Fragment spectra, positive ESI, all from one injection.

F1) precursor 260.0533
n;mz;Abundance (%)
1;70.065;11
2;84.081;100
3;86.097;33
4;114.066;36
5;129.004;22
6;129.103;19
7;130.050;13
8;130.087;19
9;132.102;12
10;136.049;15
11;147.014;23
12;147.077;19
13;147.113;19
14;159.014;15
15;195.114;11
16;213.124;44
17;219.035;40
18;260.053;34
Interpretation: Tentative composition C6H15NO8P+. This spectrum alone may not be enough to confirm it. Retention time: 16 s.

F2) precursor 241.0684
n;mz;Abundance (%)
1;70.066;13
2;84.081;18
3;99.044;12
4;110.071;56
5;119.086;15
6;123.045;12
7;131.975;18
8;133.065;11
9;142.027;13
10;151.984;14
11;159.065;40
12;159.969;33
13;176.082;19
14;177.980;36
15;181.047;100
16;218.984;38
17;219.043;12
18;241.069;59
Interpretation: Mass differences fit C2H4O2 to 181.047. Low-mass fragments fit 159.065 C7H11O4+, 110.071 C5H8N3+, 99.044 C5H7O2+, 70.066 C4H8N+. Retention time: 13 s.

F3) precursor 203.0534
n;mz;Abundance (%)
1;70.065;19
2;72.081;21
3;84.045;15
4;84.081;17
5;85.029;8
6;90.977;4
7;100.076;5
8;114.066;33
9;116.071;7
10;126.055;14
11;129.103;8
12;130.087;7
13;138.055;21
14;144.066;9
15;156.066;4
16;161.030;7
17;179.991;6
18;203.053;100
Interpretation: Low-mass fragments fit 138.055 C7H8NO2+, 126.055 C6H8NO2+, 85.029 C4H5O2+, 84.045 C4H6NO+. Retention time: 16 s.

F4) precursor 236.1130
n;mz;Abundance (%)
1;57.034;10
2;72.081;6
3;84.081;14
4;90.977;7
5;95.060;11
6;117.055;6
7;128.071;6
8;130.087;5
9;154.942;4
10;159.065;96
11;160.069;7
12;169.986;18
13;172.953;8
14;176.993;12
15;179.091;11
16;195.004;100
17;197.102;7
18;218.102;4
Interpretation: Ion formula C9H18NO6+; adduct and structure open. Much of the strong signal is not assigned to this ion. Retention time: 13 s.

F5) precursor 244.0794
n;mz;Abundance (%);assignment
1;70.065;13;C4H8N+
2;72.081;8;C4H10N+
3;84.081;10;C5H10N+
4;86.097;6;C5H12N+
5;100.076;3;C5H10NO+
6;112.051;52;
7;114.067;3;
8;129.103;4;
9;130.050;3;C5H8NO3+
10;130.087;3;C6H12NO2+
11;133.061;3;
12;147.077;5;
13;147.113;3;
14;203.053;14;C6H12NaO6+ (loss of C2H3N)
15;216.083;2;
16;220.981;3;
17;226.069;18;C8H13NNaO5+ (loss of H2O)
18;244.079;100;C8H15NNaO6+ precursor
Interpretation: Likely formula C8H15NO6 ([M+Na]+, ion C8H15NNaO6+). Class: Organooxygen compounds. (p = 0.96). Retention time: 17 s.
Candidates for C8H15NO6 [M+Na]+, with the chance of each: N-acetylglucosamine, CC(=O)NC1C(O)OC(CO)C(O)C1O: 47%; N-Acetyl-D-Mannosamine, CC(=O)NC(C=O)C(O)C(O)C(O)CO: 7%; CN(C=O)C1C(O)OC(CO)C(O)C1O: 7%; something else: 39%

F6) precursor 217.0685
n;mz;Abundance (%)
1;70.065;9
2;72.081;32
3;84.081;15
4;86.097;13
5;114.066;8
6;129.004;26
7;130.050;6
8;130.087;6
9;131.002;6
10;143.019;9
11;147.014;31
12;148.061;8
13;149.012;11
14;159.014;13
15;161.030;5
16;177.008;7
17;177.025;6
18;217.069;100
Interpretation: Low-mass fragments fit 148.061 C5H10NO4+, 114.066 C4H8N3O+, 70.065 C4H8N+. Retention time: 17 s.

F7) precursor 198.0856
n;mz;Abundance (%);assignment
1;73.029;27;C3H5O2+
2;84.081;13;C5H10N+
3;84.960;67;
4;85.029;18;C4H5O2+
5;86.097;12;C5H12N+
6;110.072;16;C5H8N3+ (loss of CH5NaO3)
7;114.066;12;C4H8N3O+ (loss of C2H5NaO2)
8;130.035;14;
9;131.019;15;
10;138.053;59;C5H9NNaO2+ (loss of CH4N2O)
11;143.997;14;
12;152.082;61;
13;153.064;68;C5H10N2NaO2+ (loss of CH3NO)
14;155.079;19;C5H12N2NaO2+ (loss of HNCO)
15;158.030;31;
16;176.041;35;
17;181.059;35;C6H10N2NaO3+ (loss of NH3)
18;198.086;100;C6H13N3NaO3+ precursor
Interpretation: [M+Na]+ of C6H13N3O3, probably Citrulline, NC(=O)NCCCC(N)C(=O)O. (p = 0.75). Retention time: 16 s.
Candidates for C6H13N3O3 [M+Na]+, with the chance of each: Citrulline, NC(=O)NCCCC(N)C(=O)O: 75%; something else: 25%

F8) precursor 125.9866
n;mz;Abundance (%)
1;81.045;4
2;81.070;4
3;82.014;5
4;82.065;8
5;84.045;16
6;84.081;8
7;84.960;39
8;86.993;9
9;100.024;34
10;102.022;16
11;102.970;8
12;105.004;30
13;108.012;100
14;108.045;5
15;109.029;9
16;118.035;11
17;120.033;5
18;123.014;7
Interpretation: Unassigned. Retention time: 14 s.

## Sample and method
Organism or sample type: Mus musculus
Mass spectrometer: Q-Exactive
Sample metadata: material: feces
Data set: assorted dataset
